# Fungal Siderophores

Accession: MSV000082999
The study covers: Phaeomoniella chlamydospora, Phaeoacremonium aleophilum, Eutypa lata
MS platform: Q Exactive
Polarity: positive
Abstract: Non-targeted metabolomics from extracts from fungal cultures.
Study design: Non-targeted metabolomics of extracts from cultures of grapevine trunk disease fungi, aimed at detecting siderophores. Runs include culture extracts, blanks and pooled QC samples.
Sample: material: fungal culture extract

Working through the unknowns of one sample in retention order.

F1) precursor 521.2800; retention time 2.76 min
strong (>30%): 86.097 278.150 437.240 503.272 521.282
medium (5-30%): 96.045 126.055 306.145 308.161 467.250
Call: Low-mass fragments fit 126.055 C6H8NO2+, 96.045 C5H6NO+, 86.097 C5H12N+. Commonly read as 86.097 (leucine or isoleucine immonium), though other structures fit. No confident formula. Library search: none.

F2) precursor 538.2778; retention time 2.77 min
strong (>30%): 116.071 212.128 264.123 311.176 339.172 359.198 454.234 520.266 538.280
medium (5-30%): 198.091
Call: Losses from the precursor: H2O to 520.266. Low-mass fragments fit 116.071 C5H10NO2+. Candidate ion formulas, none certain: C26H40N3O9+ 0.24. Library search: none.

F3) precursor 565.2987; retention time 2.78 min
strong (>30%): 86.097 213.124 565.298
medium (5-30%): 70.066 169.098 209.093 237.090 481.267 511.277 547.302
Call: Low-mass fragments fit 86.097 C5H12N+, 70.066 C4H8N+. Commonly read as 86.097 (leucine or isoleucine immonium), 70.066 (proline immonium), though other structures fit. No confident formula. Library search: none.

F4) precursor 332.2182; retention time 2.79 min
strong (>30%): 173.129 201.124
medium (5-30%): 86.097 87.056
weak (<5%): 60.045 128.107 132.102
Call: Tentatively Ser-Ile-Leu, CCC(C)C(NC(=O)C(N)CO)C(=O)NC(CC(C)C)C(=O)O or a related isomer (C15H29N3O5, [M+H]+). Class: Carboxylic acids and derivatives. Estimated probability 0.51.
Candidates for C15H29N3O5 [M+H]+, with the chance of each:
  Ser-Ile-Ile, CCC(C)C(NC(=O)C(NC(=O)C(N)CO)C(C)CC)C(=O)O 16%
  Ser-Ile-Leu, CCC(C)C(NC(=O)C(N)CO)C(=O)NC(CC(C)C)C(=O)O 10%
  Ser-Leu-Leu, CC(C)CC(NC(=O)C(CC(C)C)NC(=O)C(N)CO)C(=O)O 4%
  Ser-Leu-Ile, CCC(C)C(NC(=O)C(CC(C)C)NC(=O)C(N)CO)C(=O)O 4%
  something else 66%
Peak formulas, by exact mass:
  60.045: C2H6NO+
  86.097: C5H12N+
  87.056: C3H7N2O+
  128.107: C7H14NO+
  173.129: C8H17N2O2+
  201.124: C9H17N2O3+

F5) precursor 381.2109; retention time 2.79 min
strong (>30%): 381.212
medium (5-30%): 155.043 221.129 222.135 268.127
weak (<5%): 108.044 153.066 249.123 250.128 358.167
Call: Tentatively Leu-Asn-Ile, CCC(C)C(NC(=O)C(CC(N)=O)NC(=O)C(N)CC(C)C)C(=O)O or a related isomer (C16H30N4O5, [M+Na]+). Another ion of the same compound would help confirm this. Estimated probability 0.50.
Peak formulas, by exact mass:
  108.044: C6H6NO+
  153.066: C7H9N2O2+
  155.043: C4H8N2NaO3+
  221.129: C12H17N2O2+
  222.135: C9H20NO5+
  249.123: C13H17N2O3+
  268.127: C10H19N3NaO4+
  381.212: C16H30N4NaO5+ precursor

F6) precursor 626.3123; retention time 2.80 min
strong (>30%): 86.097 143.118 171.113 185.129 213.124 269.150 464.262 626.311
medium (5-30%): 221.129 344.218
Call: Low-mass fragments fit 171.113 C8H15N2O2+, 143.118 C7H15N2O+, 86.097 C5H12N+. Commonly read as 86.097 (leucine or isoleucine immonium), though other structures fit. Candidate ion formulas, none certain: C30H48N3O9S+ 0.14. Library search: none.

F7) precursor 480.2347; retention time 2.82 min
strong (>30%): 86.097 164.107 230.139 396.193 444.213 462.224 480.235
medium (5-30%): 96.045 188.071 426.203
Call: Ion C23H34N3O8+, likely [M+H]+ of C23H33N3O8; structure open. Class: Carboxylic acids and derivatives. Estimated probability 0.90.
Candidates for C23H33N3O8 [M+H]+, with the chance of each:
  CC(C)CC(NCC(=O)C(O)C(O)C(O)CO)C(=O)NC(Cc1c[nH]c2ccccc12)C(=O)O (in silico) 15%
  CCC(C)C(NCC(=O)C(O)C(O)C(O)CO)C(=O)NC(Cc1c[nH]c2ccccc12)C(=O)O (in silico) 4%
  something else 81%
Peak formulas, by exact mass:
  86.097: C5H12N+
  96.045: C5H6NO+
  164.107: C10H14NO+
  188.071: C11H10NO2+
  230.139: C11H20NO4+
  396.193: C22H26N3O4+ loss of CH8O4
  426.203: C23H28N3O5+ loss of 3 H2O
  444.213: C23H30N3O6+ loss of 2 H2O
  462.224: C23H32N3O7+ loss of H2O
  480.235: C23H34N3O8+ precursor

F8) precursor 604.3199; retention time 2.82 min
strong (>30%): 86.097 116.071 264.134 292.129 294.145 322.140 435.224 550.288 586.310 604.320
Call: Losses from the precursor: H2O to 586.310, 3 H2O to 550.288. Low-mass fragments fit 116.071 C5H10NO2+, 86.097 C5H12N+. Commonly read as 86.097 (leucine or isoleucine immonium), though other structures fit. No confident formula. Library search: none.

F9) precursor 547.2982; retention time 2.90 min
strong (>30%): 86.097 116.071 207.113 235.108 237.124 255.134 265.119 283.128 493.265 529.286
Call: Losses from the precursor: H2O to 529.286, 3 H2O to 493.265. Low-mass fragments fit 116.071 C5H10NO2+, 86.097 C5H12N+. Commonly read as 86.097 (leucine or isoleucine immonium), though other structures fit. Candidate ion formulas, none certain: C24H43N4O10+ 0.40. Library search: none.

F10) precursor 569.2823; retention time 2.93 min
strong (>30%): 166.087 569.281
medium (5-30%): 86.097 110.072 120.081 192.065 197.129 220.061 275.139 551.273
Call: Losses from the precursor: H2O to 551.273. Low-mass fragments fit 120.081 C8H10N+, 110.072 C5H8N3+, 86.097 C5H12N+. Commonly read as 120.081 (phenylalanine immonium), 110.072 (histidine immonium), 86.097 (leucine or isoleucine immonium), though other structures fit. Candidate ion formulas, none certain: C26H41N4O10+ 0.46; C29H42N2NaO8+ 0.14. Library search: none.

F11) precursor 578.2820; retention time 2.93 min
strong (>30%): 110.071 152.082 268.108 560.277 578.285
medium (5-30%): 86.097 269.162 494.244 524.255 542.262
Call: Losses from the precursor: 2 H2O to 542.262. Low-mass fragments fit 152.082 C7H10N3O+, 110.071 C5H8N3+, 86.097 C5H12N+. Commonly read as 110.071 (histidine immonium), 86.097 (leucine or isoleucine immonium), though other structures fit. No confident formula. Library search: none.

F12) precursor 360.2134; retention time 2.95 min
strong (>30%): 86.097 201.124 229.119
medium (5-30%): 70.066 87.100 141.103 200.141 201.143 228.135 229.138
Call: Tentatively Leu-Asp-Ile, CCC(C)C(NC(=O)C(CC(=O)O)NC(=O)C(N)CC(C)C)C(=O)O or a related isomer (C16H29N3O6, [M+H]+). Estimated probability 0.51.
Candidates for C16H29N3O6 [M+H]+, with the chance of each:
  Ile-Asp-Ile, CCC(C)C(N)C(=O)NC(CC(=O)O)C(=O)NC(C(=O)O)C(C)CC 13%
  Leu-Asp-Ile, CCC(C)C(NC(=O)C(CC(=O)O)NC(=O)C(N)CC(C)C)C(=O)O 8%
  Ile-Asp-Leu, CCC(C)C(N)C(=O)NC(CC(=O)O)C(=O)NC(CC(C)C)C(=O)O 6%
  Leu-Asp-Leu, CC(C)CC(N)C(=O)NC(CC(=O)O)C(=O)NC(CC(C)C)C(=O)O 6%
  something else 67%
Peak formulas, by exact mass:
  70.066: C4H8N+
  86.097: C5H12N+
  141.103: C7H13N2O+
  201.124: C9H17N2O3+
  228.135: C10H18N3O3+
  229.119: C10H17N2O4+

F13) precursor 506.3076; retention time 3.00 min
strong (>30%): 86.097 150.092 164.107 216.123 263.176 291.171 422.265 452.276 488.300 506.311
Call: Ion formula probably C23H44N3O9+. Estimated probability 0.81.
Peak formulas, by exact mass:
  86.097: C5H12N+
  150.092: C9H12NO+
  164.107: C10H14NO+
  216.123: C10H18NO4+
  263.176: C15H23N2O2+
  422.265: C22H36N3O5+ loss of CH8O4
  452.276: C23H38N3O6+ loss of 3 H2O
  506.311: C23H44N3O9+ precursor

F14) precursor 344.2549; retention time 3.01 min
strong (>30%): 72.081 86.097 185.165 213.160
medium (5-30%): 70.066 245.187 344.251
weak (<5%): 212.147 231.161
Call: Tentatively Val-Leu-Ile, CCC(C)C(NC(=O)C(CC(C)C)NC(=O)C(N)C(C)C)C(=O)O or a related isomer (C17H33N3O4, [M+H]+). Class: Polypeptides. Estimated probability 0.52.
Candidates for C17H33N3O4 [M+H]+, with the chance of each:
  Val-Ile-Ile, CCC(C)C(NC(=O)C(NC(=O)C(N)C(C)C)C(C)CC)C(=O)O 6%
  Val-Ile-Leu, CCC(C)C(NC(=O)C(N)C(C)C)C(=O)NC(CC(C)C)C(=O)O 4%
  Val-Leu-Ile, CCC(C)C(NC(=O)C(CC(C)C)NC(=O)C(N)C(C)C)C(=O)O 3%
  something else 87%
Peak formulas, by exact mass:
  70.066: C4H8N+
  72.081: C4H10N+
  86.097: C5H12N+
  185.165: C10H21N2O+
  213.160: C11H21N2O2+
  245.187: C12H25N2O3+ loss of C5H9NO
  344.251: C17H34N3O4+ precursor

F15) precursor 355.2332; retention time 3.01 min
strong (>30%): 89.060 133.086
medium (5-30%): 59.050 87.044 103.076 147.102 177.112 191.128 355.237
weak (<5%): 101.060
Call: Tentatively COCCOCCOCCOCCOCCOCCOCCCO or a related isomer (C16H34O8, [M+H]+). Class: Organooxygen compounds. Estimated probability 0.51.
Candidates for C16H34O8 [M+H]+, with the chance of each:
  COCCOCCOCCOCCOCCOCCOCCOC 23%
  COCCOCCOCCOCCOCCOCCOCCCO 5%
  something else 72%
Peak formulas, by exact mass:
  59.050: C3H7O+
  87.044: C4H7O2+
  89.060: C4H9O2+
  103.076: C5H11O2+
  133.086: C6H13O3+
  147.102: C7H15O3+
  177.112: C8H17O4+
  191.128: C9H19O4+
  355.237: C16H35O8+ precursor

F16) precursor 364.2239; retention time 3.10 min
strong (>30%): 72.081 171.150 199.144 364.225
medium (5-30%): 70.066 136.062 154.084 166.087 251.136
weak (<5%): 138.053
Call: Likely Val-Val-Phe, CC(C)C(N)C(=O)NC(C(=O)NC(Cc1ccccc1)C(=O)O)C(C)C or a close isomer (C19H29N3O4, [M+H]+). Class: Polypeptides. Estimated probability 0.73.
Candidates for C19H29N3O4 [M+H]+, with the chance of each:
  Val-Val-Phe, CC(C)C(N)C(=O)NC(C(=O)NC(Cc1ccccc1)C(=O)O)C(C)C 73%
  something else 27%
Peak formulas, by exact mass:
  70.066: C4H8N+
  72.081: C4H10N+
  166.087: C9H12NO2+
  171.150: C9H19N2O+
  199.144: C10H19N2O2+
  364.225: C19H30N3O4+ precursor

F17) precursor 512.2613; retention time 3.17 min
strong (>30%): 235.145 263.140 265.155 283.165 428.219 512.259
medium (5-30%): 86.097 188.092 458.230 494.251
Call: Losses from the precursor: H2O to 494.251, 3 H2O to 458.230. Candidate ion formulas, none certain: C24H38N3O9+ 0.76. The first would be C24H37N3O9 as [M+H]+. Assuming C24H38N3O9+: assigned ions: 494.251 C24H36N3O8+, 458.230 C24H32N3O6+, 428.219 C23H30N3O5+, 283.165 C14H23N2O4+, 265.155 C14H21N2O3+, 263.140 C14H19N2O3+, 235.145 C13H19N2O2+, 188.092 C8H14NO4+, 86.097 C5H12N+. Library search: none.

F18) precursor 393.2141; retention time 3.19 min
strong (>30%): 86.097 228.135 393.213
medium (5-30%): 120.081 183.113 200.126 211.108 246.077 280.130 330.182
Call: Tentatively Leu-Asn-Phe, CC(C)CC(N)C(=O)NC(CC(N)=O)C(=O)NC(Cc1ccccc1)C(=O)O or a related isomer (C19H28N4O5, [M+H]+). Class: Polypeptides. Estimated probability 0.52.
Candidates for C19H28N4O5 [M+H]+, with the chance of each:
  Leu-Asn-Phe, CC(C)CC(N)C(=O)NC(CC(N)=O)C(=O)NC(Cc1ccccc1)C(=O)O 30%
  Ile-Asn-Phe, CCC(C)C(N)C(=O)NC(CC(N)=O)C(=O)NC(Cc1ccccc1)C(=O)O 10%
  something else 60%
Peak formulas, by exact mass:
  86.097: C5H12N+
  120.081: C8H10N+
  183.113: C9H15N2O2+
  211.108: C10H15N2O3+
  228.135: C10H18N3O3+
  246.077: C13H12NO4+
  280.130: C13H18N3O4+
  330.182: C18H24N3O3+ loss of CH5NO2
  393.213: C19H29N4O5+ precursor

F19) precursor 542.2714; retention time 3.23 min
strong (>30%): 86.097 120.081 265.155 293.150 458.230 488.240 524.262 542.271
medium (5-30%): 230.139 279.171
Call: Ion C25H40N3O10+, likely [M+H]+ of C25H39N3O10; structure open. Estimated probability 0.88.
Peak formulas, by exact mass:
  86.097: C5H12N+
  120.081: C8H10N+
  230.139: C11H20NO4+
  265.155: C14H21N2O3+
  279.171: C15H23N2O3+
  293.150: C15H21N2O4+
  458.230: C24H32N3O6+ loss of CH8O4
  488.240: C25H34N3O7+ loss of 3 H2O
  524.262: C25H38N3O9+ loss of H2O
  542.271: C25H40N3O10+ precursor

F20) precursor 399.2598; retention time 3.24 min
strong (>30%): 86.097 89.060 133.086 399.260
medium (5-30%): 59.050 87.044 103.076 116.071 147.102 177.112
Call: Low-mass fragments fit 147.102 C7H15O3+, 133.086 C6H13O3+, 116.071 C5H10NO2+, 103.076 C5H11O2+, 89.060 C4H9O2+, 87.044 C4H7O2+, 86.097 C5H12N+, 59.050 C3H7O+. Commonly read as 133.086 (polyethylene glycol unit), 89.060 (polyethylene glycol unit), 86.097 (leucine or isoleucine immonium), though other structures fit. No confident formula. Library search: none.

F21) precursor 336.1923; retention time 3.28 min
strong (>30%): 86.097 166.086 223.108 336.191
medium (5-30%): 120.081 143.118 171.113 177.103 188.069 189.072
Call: Tentatively Ile-Gly-Phe, CCC(C)C(N)C(=O)NCC(=O)NC(Cc1ccccc1)C(=O)O or a related isomer (C17H25N3O4, [M+H]+). Class: Polypeptides. Estimated probability 0.58.
Candidates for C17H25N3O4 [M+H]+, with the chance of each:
  Ile-Gly-Phe, CCC(C)C(N)C(=O)NCC(=O)NC(Cc1ccccc1)C(=O)O 58%
  Leu-Gly-Phe, CC(C)CC(N)C(=O)NCC(=O)NC(Cc1ccccc1)C(=O)O 15%
  something else 27%
Peak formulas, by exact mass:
  86.097: C5H12N+
  120.081: C8H10N+
  143.118: C7H15N2O+
  166.086: C9H12NO2+
  171.113: C8H15N2O2+
  177.103: C10H13N2O+
  223.108: C11H15N2O3+
  336.191: C17H26N3O4+ precursor

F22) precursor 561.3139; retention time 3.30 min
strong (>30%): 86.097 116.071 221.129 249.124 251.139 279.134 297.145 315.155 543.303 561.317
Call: Ion C25H45N4O10+, likely [M+H]+ of C25H44N4O10; structure open. Estimated probability 0.81.
Peak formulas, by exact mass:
  86.097: C5H12N+
  116.071: C5H10NO2+
  221.129: C12H17N2O2+
  249.124: C13H17N2O3+
  251.139: C13H19N2O3+
  279.134: C14H19N2O4+
  297.145: C14H21N2O5+
  315.155: C14H23N2O6+
  543.303: C25H43N4O9+ loss of H2O
  561.317: C25H45N4O10+ precursor

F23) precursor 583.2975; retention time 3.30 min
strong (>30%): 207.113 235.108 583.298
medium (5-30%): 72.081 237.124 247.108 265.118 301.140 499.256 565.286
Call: Ion C25H44N4NaO10+, likely [M+Na]+ of C25H44N4O10; structure open. Another ion of the same compound would help confirm this. Estimated probability 0.75.
Peak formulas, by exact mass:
  72.081: C4H10N+
  207.113: C11H15N2O2+
  235.108: C12H15N2O3+
  237.124: C12H17N2O3+
  247.108: C13H15N2O3+
  265.118: C13H17N2O4+
  301.140: C13H21N2O6+
  565.286: C25H42N4NaO9+ loss of H2O
  583.298: C25H44N4NaO10+ precursor

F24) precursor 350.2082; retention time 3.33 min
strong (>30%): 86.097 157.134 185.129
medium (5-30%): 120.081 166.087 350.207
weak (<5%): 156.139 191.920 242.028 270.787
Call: Likely Ile-Ala-Phe, CCC(C)C(N)C(=O)NC(C)C(=O)NC(Cc1ccccc1)C(=O)O or a close isomer (C18H27N3O4, [M+H]+). Class: Polypeptides. Estimated probability 0.72.
Candidates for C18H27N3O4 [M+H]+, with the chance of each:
  Ile-Ala-Phe, CCC(C)C(N)C(=O)NC(C)C(=O)NC(Cc1ccccc1)C(=O)O 72%
  Leu-Ala-Phe, CC(C)CC(N)C(=O)NC(C)C(=O)NC(Cc1ccccc1)C(=O)O 6%
  something else 22%
Peak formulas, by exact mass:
  86.097: C5H12N+
  120.081: C8H10N+
  157.134: C8H17N2O+
  166.087: C9H12NO2+
  185.129: C9H17N2O2+
  350.207: C18H28N3O4+ precursor

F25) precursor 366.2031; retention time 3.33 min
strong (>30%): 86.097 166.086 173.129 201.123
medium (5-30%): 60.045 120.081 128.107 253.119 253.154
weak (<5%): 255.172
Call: Tentatively Ser-Leu-Phe, CC(C)CC(NC(=O)C(N)CO)C(=O)NC(Cc1ccccc1)C(=O)O or a related isomer (C18H27N3O5, [M+H]+). Class: Polypeptides. Estimated probability 0.53.
Candidates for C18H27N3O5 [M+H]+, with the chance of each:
  Ser-Leu-Phe, CC(C)CC(NC(=O)C(N)CO)C(=O)NC(Cc1ccccc1)C(=O)O 26%
  Ser-Ile-Phe, CCC(C)C(NC(=O)C(N)CO)C(=O)NC(Cc1ccccc1)C(=O)O 7%
  something else 67%
Peak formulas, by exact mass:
  60.045: C2H6NO+
  86.097: C5H12N+
  120.081: C8H10N+
  128.107: C7H14NO+
  166.086: C9H12NO2+
  173.129: C8H17N2O2+
  201.123: C9H17N2O3+
  253.119: C12H17N2O4+
  253.154: C13H21N2O3+

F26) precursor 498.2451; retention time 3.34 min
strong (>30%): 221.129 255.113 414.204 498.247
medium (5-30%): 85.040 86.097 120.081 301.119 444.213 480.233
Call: Ion formula probably C23H36N3O9+. Another ion of the same compound would help confirm this. Estimated probability 0.87.
Peak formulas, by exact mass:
  85.040: C3H5N2O+
  86.097: C5H12N+
  120.081: C8H10N+
  221.129: C12H17N2O2+
  255.113: C15H15N2O2+
  414.204: C22H28N3O5+ loss of CH8O4
  444.213: C23H30N3O6+ loss of 3 H2O
  480.233: C23H34N3O8+ loss of H2O
  498.247: C23H36N3O9+ precursor

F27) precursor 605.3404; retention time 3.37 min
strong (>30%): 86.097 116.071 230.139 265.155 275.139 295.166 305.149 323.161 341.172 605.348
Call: Low-mass fragments fit 116.071 C5H10NO2+, 86.097 C5H12N+. Commonly read as 86.097 (leucine or isoleucine immonium), though other structures fit. Candidate ion formulas, none certain: C27H49N4O11+ 0.37. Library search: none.

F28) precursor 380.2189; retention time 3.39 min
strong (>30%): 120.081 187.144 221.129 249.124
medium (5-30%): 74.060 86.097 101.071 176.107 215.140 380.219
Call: Ion C19H30N3O5+, likely [M+H]+ of C19H29N3O5; structure open. Class: Polypeptides. Estimated probability 1.00.
Candidates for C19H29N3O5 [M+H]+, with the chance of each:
  Thr-Phe-Ile, CCC(C)C(NC(=O)C(Cc1ccccc1)NC(=O)C(N)C(C)O)C(=O)O 16%
  Thr-Phe-Leu, CC(C)CC(NC(=O)C(Cc1ccccc1)NC(=O)C(N)C(C)O)C(=O)O 5%
  something else 79%
Peak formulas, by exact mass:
  74.060: C3H8NO+
  86.097: C5H12N+
  101.071: C4H9N2O+
  120.081: C8H10N+
  176.107: C11H14NO+
  187.144: C9H19N2O2+
  215.140: C10H19N2O3+
  221.129: C12H17N2O2+
  249.124: C13H17N2O3+
  380.219: C19H30N3O5+ precursor

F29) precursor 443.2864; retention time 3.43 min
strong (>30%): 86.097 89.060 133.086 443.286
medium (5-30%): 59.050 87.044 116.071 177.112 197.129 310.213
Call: Low-mass fragments fit 133.086 C6H13O3+, 116.071 C5H10NO2+, 89.060 C4H9O2+, 87.044 C4H7O2+, 86.097 C5H12N+, 59.050 C3H7O+. Commonly read as 133.086 (polyethylene glycol unit), 89.060 (polyethylene glycol unit), 86.097 (leucine or isoleucine immonium), though other structures fit. Candidate ion formulas, none certain: C21H39N4O6+ 0.11. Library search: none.

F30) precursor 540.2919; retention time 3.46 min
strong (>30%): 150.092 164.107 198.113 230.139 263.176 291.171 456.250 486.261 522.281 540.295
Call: Losses from the precursor: H2O to 522.281, 3 H2O to 486.261. Candidate ion formulas, none certain: C26H42N3O9+ 0.80. The first would be C26H41N3O9 as [M+H]+. Assuming C26H42N3O9+: fragment formulas: 522.281 C26H40N3O8+, 486.261 C26H36N3O6+, 456.250 C25H34N3O5+, 291.171 C16H23N2O3+, 263.176 C15H23N2O2+, 230.139 C11H20NO4+, 198.113 C10H16NO3+, 164.107 C10H14NO+, 150.092 C9H12NO+. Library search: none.

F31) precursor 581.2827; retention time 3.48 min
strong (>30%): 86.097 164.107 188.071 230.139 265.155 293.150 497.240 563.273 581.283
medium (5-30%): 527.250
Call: Losses from the precursor: H2O to 563.273, 3 H2O to 527.250. Candidate ion formulas, none certain: C27H41N4O10+ 0.56. The first would be C27H40N4O10 as [M+H]+. Assuming C27H41N4O10+: assigned ions: 563.273 C27H39N4O9+, 527.250 C27H35N4O7+, 293.150 C15H21N2O4+, 265.155 C14H21N2O3+, 230.139 C11H20NO4+, 188.071 C11H10NO2+, 164.107 C10H14NO+, 86.097 C5H12N+. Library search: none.

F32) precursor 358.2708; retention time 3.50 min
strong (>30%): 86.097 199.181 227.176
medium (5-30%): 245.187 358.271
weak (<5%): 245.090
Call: Ion C18H36N3O4+, likely [M+H]+ of C18H35N3O4; structure open. Estimated probability 0.98.
Candidates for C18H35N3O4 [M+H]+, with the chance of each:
  Leu-leu-leu, CC(C)CC(N)C(=O)NC(CC(C)C)C(=O)NC(CC(C)C)C(=O)O 15%
  Ile-Ile-Ile, CCC(C)C(N)C(=O)NC(C(=O)NC(C(=O)O)C(C)CC)C(C)CC 4%
  something else 81%
Peak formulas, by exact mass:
  86.097: C5H12N+
  199.181: C11H23N2O+
  227.176: C12H23N2O2+
  245.187: C12H25N2O3+
  358.271: C18H36N3O4+ precursor

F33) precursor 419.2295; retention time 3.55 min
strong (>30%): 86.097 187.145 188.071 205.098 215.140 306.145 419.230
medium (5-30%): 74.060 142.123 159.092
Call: Tentatively CCC(C)C(N)C(=O)NC(C(=O)NC(Cc1c[nH]c2ccccc12)C(=O)O)C(C)O or a related isomer (C21H30N4O5, [M+H]+). Class: Polypeptides. Estimated probability 0.52.
Candidates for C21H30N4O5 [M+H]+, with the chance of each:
  CCC(C)C(N)C(=O)NC(C(=O)NC(Cc1c[nH]c2ccccc12)C(=O)O)C(C)O 34%
  CCC(C)C(NC(=O)C(N)C(C)O)C(=O)NC(Cc1c[nH]c2ccccc12)C(=O)O 3%
  something else 63%
Peak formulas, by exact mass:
  74.060: C3H8NO+
  86.097: C5H12N+
  142.123: C8H16NO+
  159.092: C10H11N2+
  187.145: C9H19N2O2+
  188.071: C11H10NO2+
  205.098: C11H13N2O2+
  215.140: C10H19N2O3+
  306.145: C15H20N3O4+
  419.230: C21H31N4O5+ precursor

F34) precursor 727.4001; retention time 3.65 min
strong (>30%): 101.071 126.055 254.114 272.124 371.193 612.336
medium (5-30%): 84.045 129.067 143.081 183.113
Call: Low-mass fragments fit 143.081 C6H11N2O2+, 129.067 C5H9N2O2+, 126.055 C6H8NO2+, 101.071 C4H9N2O+, 84.045 C4H6NO+. Commonly read as 84.045 (glutamate or glutamine fragment), though other structures fit. No confident formula. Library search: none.
